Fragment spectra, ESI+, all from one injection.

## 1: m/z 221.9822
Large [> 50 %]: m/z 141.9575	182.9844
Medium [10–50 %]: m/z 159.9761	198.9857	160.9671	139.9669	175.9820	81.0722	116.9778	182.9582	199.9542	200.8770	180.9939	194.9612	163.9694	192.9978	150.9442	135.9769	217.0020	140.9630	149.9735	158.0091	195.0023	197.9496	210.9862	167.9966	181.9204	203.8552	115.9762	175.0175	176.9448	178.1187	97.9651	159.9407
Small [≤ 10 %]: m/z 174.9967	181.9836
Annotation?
Reads as inorganic or metal-containing ion. Retention time: 842 s.

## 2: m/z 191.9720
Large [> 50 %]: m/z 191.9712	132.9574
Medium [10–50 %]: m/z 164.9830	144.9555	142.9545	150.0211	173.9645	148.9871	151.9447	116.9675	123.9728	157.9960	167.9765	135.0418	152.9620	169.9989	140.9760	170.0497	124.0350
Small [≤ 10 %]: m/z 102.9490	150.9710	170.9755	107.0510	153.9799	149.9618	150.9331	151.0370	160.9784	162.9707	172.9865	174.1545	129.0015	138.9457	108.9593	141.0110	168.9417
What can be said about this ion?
Reads as inorganic or metal-containing ion. Retention time: 851 s.

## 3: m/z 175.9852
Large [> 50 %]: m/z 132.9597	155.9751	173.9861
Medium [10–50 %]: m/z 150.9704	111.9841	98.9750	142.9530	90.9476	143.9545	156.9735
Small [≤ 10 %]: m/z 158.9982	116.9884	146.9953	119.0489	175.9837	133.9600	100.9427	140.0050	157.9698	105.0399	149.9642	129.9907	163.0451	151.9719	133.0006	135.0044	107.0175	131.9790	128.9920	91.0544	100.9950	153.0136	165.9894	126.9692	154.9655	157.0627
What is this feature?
Reads as inorganic or metal-containing ion. Retention time: 899 s.

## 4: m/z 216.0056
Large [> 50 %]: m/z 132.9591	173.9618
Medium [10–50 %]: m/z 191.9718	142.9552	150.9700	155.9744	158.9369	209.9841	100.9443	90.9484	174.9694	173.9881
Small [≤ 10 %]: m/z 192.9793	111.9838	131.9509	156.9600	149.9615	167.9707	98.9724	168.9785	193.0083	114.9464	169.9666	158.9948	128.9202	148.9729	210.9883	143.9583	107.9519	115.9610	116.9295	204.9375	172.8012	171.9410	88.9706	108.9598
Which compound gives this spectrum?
Reads as inorganic or metal-containing ion. Retention time: 899 s.

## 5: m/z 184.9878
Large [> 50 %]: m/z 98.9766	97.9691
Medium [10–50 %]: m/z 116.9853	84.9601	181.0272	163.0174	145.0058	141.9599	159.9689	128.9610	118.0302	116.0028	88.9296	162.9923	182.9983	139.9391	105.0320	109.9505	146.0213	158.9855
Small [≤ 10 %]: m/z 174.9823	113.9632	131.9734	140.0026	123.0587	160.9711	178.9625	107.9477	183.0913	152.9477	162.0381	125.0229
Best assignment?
Reads as inorganic or metal-containing ion. Retention time: 900 s.

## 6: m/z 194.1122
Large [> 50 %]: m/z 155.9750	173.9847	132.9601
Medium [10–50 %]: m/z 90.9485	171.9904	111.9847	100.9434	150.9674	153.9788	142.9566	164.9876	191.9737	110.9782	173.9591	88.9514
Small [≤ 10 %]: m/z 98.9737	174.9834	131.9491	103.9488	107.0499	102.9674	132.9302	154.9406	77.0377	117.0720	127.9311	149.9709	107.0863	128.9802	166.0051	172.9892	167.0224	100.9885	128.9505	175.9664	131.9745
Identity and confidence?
No confident formula. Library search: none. Retention time: 901 s.

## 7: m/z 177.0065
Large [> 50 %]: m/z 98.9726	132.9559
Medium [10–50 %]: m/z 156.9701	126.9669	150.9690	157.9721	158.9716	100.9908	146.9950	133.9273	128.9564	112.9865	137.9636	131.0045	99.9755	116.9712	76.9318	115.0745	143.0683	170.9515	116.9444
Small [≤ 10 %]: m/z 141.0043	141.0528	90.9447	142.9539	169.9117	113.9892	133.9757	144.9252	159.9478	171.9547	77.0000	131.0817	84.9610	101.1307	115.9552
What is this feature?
Reads as inorganic or metal-containing ion. Retention time: 901 s.

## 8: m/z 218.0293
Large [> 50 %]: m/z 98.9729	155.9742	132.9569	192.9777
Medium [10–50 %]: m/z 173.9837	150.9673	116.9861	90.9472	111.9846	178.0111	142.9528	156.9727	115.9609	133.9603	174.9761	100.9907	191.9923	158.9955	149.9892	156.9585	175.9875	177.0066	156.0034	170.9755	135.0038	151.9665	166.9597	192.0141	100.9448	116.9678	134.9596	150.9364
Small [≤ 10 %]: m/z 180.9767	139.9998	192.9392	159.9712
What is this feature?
Reads as inorganic or metal-containing ion. Retention time: 901 s.

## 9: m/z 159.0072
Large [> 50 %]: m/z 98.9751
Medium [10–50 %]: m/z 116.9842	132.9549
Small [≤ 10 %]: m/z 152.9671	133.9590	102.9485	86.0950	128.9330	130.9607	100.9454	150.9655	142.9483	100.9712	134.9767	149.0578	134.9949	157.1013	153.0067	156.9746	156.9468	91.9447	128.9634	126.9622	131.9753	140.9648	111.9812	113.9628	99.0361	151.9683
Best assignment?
Reads as inorganic or metal-containing ion. Retention time: 902 s.

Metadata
Species: Mus musculus
Acquired on: Bruker impact HD (Q-TOF)
Study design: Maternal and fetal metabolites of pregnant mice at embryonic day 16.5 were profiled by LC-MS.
Sample metadata: time: embryonic day 16.5
Data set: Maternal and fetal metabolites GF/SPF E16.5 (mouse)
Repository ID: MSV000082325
